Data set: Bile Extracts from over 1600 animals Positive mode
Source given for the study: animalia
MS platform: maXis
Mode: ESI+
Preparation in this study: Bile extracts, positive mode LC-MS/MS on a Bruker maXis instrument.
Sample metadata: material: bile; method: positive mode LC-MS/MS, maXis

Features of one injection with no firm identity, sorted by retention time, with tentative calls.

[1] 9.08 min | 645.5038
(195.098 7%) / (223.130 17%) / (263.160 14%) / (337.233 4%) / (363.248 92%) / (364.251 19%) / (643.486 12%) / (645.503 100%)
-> Fragment formulas: 363.248 C20H36NaO4+, 263.160 C14H24NaO3+, 223.130 C11H20NaO3+, 195.098 C9H16NaO3+. Ion formula probably C38H70NaO6+. (p = 0.76)

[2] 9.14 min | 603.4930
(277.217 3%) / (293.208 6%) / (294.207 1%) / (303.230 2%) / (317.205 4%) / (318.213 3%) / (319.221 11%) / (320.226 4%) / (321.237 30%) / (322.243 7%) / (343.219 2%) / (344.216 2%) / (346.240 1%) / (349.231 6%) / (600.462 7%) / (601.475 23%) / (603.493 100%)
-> Likely formula C36H68O5 ([M+Na]+, ion C36H68NaO5+). A better scan would help confirm this. (p = 0.80).
Structure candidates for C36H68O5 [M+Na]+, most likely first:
12-[(Z,12R)-12-hydroxyoctadec-9-enoyl]oxyoctadecanoic acid, CCCCCCC(O)CC=CCCCCCCCC(=O)OC(CCCCCC)CCCCCCCCCCC(=O)O, p=23%
[(Z,12R)-12-hydroxyoctadec-9-enoyl] 12-hydroxyoctadecanoate, CCCCCCC(O)CC=CCCCCCCCC(=O)OC(=O)CCCCCCCCCCC(O)CCCCCC, p=6%
other, p=71%

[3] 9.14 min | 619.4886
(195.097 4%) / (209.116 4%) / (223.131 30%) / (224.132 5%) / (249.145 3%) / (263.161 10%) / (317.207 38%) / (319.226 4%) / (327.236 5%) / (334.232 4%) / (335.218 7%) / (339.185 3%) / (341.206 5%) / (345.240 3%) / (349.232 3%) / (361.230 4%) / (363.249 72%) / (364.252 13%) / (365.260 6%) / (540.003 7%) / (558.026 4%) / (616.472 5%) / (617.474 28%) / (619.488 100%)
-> Ion formula probably C38H67O6+. A better scan would help confirm this.

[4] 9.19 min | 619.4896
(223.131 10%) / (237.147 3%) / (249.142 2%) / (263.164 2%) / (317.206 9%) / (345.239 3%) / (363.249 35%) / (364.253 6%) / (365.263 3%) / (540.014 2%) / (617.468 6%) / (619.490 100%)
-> Ion formula probably C38H67O6+. A better scan would help confirm this.

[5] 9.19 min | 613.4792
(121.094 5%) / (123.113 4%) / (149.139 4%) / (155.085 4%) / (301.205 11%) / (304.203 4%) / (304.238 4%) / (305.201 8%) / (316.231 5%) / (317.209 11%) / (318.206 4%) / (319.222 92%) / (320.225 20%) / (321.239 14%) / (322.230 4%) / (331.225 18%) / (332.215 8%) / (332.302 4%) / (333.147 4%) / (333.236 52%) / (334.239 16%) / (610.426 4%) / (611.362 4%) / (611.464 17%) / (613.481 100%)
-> Fragments: 333.236 C19H34NaO3+, 319.222 C18H32NaO3+, 155.085 C12H11+. Ion formula probably C37H66NaO5+. (p = 0.73)

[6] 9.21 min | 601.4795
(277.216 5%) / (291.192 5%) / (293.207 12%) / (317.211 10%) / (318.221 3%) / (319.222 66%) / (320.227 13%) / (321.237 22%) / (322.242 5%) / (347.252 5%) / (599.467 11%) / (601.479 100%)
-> Ion formula probably C38H65O5+. A better scan would help confirm this. Some main peaks are unassigned, so the spectrum may be mixed.

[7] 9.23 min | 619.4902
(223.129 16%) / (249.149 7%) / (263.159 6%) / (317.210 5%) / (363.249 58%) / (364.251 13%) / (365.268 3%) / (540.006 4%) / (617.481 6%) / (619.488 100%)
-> Ion formula probably C38H67O6+. A better scan would help confirm this. (p = 0.76)

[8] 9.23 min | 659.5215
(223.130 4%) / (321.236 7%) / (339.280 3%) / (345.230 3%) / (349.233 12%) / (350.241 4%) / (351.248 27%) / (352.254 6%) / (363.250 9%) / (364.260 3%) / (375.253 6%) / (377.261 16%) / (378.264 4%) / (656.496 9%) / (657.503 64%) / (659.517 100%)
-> The ion is C39H72NaO6+. A better scan would help confirm this.

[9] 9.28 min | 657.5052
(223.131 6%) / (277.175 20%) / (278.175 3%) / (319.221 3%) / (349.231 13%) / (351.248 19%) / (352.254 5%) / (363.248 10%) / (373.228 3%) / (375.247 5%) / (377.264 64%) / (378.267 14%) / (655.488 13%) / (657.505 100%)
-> Main product ions: 377.264 C21H38NaO4+, 351.248 C19H36NaO4+, 277.175 C15H26NaO3+. Ion formula probably C39H70NaO6+.

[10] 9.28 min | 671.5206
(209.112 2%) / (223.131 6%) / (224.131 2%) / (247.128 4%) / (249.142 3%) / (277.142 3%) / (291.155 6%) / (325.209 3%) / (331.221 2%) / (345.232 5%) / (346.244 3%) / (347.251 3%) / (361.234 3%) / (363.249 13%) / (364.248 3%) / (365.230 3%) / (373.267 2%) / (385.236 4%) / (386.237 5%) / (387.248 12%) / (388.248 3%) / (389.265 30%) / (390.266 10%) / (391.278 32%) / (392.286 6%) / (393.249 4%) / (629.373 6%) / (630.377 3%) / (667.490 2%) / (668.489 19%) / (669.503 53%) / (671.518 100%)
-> Ion formula probably C40H72NaO6+. Another ion of the same compound would help confirm this. (p = 0.75)

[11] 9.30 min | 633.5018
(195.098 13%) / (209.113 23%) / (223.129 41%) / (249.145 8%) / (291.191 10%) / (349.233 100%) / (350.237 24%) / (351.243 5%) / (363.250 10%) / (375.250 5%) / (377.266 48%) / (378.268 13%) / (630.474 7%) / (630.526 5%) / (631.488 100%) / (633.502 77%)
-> Ranked ion formulas (unconfirmed): C34H69N2O8+ 0.22. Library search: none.

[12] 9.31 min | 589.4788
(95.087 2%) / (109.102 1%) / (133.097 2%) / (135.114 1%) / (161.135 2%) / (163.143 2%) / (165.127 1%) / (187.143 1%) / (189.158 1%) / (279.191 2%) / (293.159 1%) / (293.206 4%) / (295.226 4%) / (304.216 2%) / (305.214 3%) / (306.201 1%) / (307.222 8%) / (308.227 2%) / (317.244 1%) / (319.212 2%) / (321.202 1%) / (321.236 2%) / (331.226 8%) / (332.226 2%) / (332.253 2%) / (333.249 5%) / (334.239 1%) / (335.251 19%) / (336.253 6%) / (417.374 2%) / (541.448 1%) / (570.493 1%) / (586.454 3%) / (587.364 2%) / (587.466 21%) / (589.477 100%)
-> The ion is C35H66NaO5+. A better scan would help confirm this.

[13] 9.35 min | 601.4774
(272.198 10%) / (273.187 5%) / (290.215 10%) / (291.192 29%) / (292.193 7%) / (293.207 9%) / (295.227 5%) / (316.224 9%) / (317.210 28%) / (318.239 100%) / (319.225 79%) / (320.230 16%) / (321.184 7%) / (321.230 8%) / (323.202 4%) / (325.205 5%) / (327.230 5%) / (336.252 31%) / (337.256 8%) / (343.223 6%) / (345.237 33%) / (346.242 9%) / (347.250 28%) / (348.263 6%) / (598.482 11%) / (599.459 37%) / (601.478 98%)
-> Ion formula probably C38H65O5+. A better scan would help confirm this. (p = 0.78)

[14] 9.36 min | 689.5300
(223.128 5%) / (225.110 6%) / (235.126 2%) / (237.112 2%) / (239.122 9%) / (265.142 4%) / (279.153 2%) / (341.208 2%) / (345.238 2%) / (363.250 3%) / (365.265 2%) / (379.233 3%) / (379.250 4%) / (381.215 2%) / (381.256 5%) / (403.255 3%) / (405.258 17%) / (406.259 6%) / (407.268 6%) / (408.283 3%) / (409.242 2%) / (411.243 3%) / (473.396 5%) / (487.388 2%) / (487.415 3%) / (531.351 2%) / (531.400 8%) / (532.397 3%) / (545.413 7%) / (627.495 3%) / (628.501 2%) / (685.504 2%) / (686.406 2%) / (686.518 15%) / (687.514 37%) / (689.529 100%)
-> The ion is C40H74NaO7+. A better scan would help confirm this.

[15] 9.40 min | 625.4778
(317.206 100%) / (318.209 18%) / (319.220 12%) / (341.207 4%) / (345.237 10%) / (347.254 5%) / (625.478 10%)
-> Ranked ion formulas (unconfirmed): C35H65N2O7+ 0.26. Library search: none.

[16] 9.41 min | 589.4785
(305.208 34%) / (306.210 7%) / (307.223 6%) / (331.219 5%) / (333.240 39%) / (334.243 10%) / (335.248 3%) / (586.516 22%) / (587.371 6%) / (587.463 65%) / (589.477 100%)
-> The ion is C35H66NaO5+. A better scan would help confirm this.
